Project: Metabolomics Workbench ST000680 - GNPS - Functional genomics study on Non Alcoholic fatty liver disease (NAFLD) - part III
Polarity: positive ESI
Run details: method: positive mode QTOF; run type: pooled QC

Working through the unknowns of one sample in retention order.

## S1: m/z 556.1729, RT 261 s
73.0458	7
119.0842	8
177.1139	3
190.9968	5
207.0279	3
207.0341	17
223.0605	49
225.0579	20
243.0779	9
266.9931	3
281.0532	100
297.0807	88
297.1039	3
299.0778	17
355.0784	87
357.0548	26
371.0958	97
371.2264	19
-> Likely siloxane background ion.

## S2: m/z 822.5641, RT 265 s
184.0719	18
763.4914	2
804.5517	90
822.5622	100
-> Probably PC 38:6;O, C46H80NO9P, as [M+H]+.
Annotated peaks: m/z 822.5622 precursor; m/z 804.5517 C46H79NO8P+; m/z 184.0719 C9H12O4+•

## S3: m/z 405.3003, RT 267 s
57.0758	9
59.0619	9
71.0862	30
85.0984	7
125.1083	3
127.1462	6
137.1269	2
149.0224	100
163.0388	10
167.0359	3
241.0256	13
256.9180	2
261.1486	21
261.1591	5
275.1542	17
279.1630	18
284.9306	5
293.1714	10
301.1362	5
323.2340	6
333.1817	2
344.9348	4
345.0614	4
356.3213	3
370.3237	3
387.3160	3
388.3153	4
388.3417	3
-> Fragments with one fitting formula: 71.0862 C5H11+. Tentative formulas, best first: C25H41O4+ 0.26. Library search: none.

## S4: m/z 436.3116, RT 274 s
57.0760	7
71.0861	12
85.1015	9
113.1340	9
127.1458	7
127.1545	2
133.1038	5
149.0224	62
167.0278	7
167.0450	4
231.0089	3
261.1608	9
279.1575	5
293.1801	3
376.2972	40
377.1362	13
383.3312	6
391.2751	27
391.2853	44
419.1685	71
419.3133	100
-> Fragments with one fitting formula: 85.1015 C6H13+, 71.0861 C5H11+. No formula scored well. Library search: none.

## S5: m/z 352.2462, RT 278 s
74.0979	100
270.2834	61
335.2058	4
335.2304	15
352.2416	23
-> Best ion formula, uncertain: C20H34NO4+. This scan alone may not settle the call.

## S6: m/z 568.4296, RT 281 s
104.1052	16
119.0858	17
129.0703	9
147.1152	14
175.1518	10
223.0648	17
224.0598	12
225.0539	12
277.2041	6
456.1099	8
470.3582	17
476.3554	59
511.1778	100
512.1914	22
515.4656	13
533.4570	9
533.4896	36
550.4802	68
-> Fragments with one fitting formula: 129.0703 C10H9+, 119.0858 C9H11+. No formula scored well. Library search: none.

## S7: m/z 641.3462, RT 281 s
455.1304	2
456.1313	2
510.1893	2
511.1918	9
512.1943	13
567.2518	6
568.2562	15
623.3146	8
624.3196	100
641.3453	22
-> Mass differences fit NH3 to 624.3196. Tentative formulas, best first: C28H53N2O14+ 0.33; C26H54N2NaO14+ 0.10. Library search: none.

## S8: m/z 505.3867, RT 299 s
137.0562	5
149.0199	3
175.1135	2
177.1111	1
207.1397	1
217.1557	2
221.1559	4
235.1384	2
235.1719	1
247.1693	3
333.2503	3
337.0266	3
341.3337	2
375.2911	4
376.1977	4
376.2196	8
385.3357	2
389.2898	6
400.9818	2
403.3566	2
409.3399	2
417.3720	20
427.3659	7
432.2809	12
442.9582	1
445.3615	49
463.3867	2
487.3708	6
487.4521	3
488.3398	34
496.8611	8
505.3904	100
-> Best ion formula, uncertain: C31H53O5+.

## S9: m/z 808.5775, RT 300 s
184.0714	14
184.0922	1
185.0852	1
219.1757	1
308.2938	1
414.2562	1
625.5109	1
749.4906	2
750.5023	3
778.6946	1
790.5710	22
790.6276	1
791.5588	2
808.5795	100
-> Likely formula C46H82NO8P ([M+H]+, ion C46H83NO8P+). Likely class: Glycerophospholipids.
Annotated peaks: m/z 808.5795 precursor; m/z 791.5588 C46H80O8P+; m/z 790.5710 C46H81NO7P+; m/z 750.5023 C42H73NO8P+

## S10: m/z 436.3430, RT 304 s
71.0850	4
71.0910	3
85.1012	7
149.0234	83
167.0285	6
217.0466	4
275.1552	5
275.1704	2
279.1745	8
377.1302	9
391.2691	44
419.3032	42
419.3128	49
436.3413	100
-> Best ion formula, uncertain: C26H46NO4+. This scan alone may not settle the call.
Annotated peaks: m/z 436.3413 precursor; m/z 419.3128 C26H43O4+; m/z 149.0234 C8H5O3+; m/z 85.1012 C6H13+; m/z 71.0850 C5H11+

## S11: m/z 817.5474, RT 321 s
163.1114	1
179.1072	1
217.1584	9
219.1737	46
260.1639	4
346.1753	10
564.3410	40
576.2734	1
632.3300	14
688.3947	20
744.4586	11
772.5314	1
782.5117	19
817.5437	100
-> Likely formula C48H69N3O7 ([M+NH4]+, ion C48H73N4O7+). Likely class: Benzene and substituted derivatives.
Annotated peaks: m/z 817.5437 precursor; m/z 782.5117 C48H68N3O6+; m/z 744.4586 C44H62N3O7+; m/z 688.3947 C40H54N3O7+; m/z 632.3300 C36H46N3O7+; m/z 564.3410 C33H46N3O5+; m/z 346.1753 C18H24N3O4+; m/z 260.1639 C16H22NO2+; m/z 219.1737 C15H23O+; m/z 217.1584 C15H21O+
Candidates for C48H69N3O7 [M+NH4]+, with the chance of each: CC(C)(C)c1cc(Cn2c(=O)n(Cc3cc(C(C)(C)C)c(O)c(C(C)(C)C)c3)c(=O)n(C(O)c3cc(C(C)(C)C)c(O)c(C(C)(C)C)c3)c2=O)cc(C(C)(C)C)c1O (in silico) 12%; CC(C)(C)c1cc(Cn2c(=O)n(Cc3cc(C(C)(C)C)c(O)c(C(C)(C)C)c3)c(=O)n(Cc3cc(C(C)(C)C)c(O)c(C(C)(C)CO)c3)c2=O)cc(C(C)(C)C)c1O (in silico) 4%; none of these 84%

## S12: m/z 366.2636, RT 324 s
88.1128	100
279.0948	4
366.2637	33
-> Best ion formula, uncertain: C21H36NO4+.
Annotated peaks: m/z 366.2637 precursor; m/z 88.1128 C5H14N+
Candidates for C21H32O4 [M+NH4]+, with the chance of each: CC(=O)C1(O)CCC2C3CCC4CC(O)CCC4(C)C3C(=O)CC21C 11%; none of these 89%

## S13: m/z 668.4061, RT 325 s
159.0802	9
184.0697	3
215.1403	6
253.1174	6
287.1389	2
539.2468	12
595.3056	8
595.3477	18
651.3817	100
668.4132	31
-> Mass differences fit NH3 to 651.3817. Tentative formulas, best first: C34H58N3O10+ 0.16; C32H59N3NaO10+ 0.12. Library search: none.

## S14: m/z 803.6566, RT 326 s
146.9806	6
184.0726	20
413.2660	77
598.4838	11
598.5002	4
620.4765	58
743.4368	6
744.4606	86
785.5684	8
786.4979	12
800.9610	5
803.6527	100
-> Best ion formula, uncertain: C45H92N2O7P+.
Annotated peaks: m/z 184.0726 C5H15NO4P+

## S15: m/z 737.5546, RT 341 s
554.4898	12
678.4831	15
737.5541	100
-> Likely formula C40H79N2O6P ([M+Na]+, ion C40H79N2NaO6P+).
Annotated peaks: m/z 737.5541 precursor; m/z 678.4831 C37H70NNaO6P+

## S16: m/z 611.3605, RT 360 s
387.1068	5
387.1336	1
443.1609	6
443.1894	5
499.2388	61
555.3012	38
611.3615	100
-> Best ion formula, uncertain: C40H52O3P+. Likely class: Benzene and substituted derivatives.
Annotated peaks: m/z 611.3615 precursor; m/z 555.3012 C36H44O3P+; m/z 499.2388 C32H36O3P+
Candidates for C40H51O3P [M+H]+, with the chance of each: CC(C)(C)c1ccc(OP(Oc2ccc(-c3ccccc3)cc2)Oc2ccc(C(C)(C)C)cc2C(C)(C)C)c(C(C)(C)C)c1 (in silico) 10%; none of these 90%
